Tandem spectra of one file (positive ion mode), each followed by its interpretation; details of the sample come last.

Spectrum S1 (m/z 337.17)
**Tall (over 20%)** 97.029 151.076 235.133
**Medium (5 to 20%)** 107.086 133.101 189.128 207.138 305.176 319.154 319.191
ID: By mass alone: 151.076 C9H11O2+, 133.101 C10H13+, 107.086 C8H11+, 97.029 C5H5O2+. No confident formula. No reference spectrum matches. RT = 7.2 min

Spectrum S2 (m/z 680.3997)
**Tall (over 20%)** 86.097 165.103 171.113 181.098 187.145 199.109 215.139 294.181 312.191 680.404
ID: By mass alone: 171.113 C8H15N2O2+, 165.103 C9H13N2O+, 86.097 C5H12N+. Commonly read as 86.097 (leucine or isoleucine immonium), though other structures fit. No confident formula. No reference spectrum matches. RT = 7.2 min

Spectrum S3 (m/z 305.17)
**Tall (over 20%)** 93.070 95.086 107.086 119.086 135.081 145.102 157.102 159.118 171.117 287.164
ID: Reads as calcium adduct ion (CaC13H31NO2S+). RT = 7.2 min

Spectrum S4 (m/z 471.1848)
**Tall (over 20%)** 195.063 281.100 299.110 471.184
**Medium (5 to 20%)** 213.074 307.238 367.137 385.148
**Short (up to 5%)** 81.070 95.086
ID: By mass alone: 95.086 C7H11+. No confident formula. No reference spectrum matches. RT = 7.2 min

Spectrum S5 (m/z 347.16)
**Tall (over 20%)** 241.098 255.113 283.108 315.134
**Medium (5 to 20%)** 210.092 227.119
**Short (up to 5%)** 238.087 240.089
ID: No confident formula. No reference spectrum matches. RT = 7.2 min

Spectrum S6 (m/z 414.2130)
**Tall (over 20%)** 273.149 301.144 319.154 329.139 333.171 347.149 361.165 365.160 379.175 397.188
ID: No confident formula. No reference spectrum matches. RT = 7.2 min

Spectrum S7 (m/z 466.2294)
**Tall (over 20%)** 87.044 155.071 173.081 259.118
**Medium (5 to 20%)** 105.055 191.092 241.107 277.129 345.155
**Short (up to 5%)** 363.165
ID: By mass alone: 173.081 C8H13O4+, 155.071 C8H11O3+, 105.055 C4H9O3+, 87.044 C4H7O2+. No confident formula. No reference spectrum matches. RT = 7.2 min

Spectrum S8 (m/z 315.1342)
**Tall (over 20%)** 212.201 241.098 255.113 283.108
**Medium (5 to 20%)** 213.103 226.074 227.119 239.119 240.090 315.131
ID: No confident formula. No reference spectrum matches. RT = 7.1 min

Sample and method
Source given for the study: environmental samples
Acquired on: Q Exactive
Extract: solid-phase extraction (PPL)
Material: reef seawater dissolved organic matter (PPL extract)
Setting: coral reef, Moorea
Title: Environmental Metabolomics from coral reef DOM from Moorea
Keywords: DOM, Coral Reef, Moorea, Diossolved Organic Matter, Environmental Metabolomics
